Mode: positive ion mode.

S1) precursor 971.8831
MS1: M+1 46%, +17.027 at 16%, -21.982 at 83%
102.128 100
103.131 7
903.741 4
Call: The ion is C62H116NO6+. The selected precursor is its M+1 isotope peak. (p = 0.96). tR 11.9 min. CE 23.

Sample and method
Source: Homo sapiens
Acquired on: Thermo Orbitrap Exploris 240
Study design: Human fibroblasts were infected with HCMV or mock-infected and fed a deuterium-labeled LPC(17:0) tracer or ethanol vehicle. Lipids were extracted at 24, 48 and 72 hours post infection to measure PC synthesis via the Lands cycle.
Sample metadata: material: cultured fibroblast cells; strain: HFF-hTERT fibroblasts; time: 72 hours post infection; treatment: HCMV infection (TB40/E-GFP)
Data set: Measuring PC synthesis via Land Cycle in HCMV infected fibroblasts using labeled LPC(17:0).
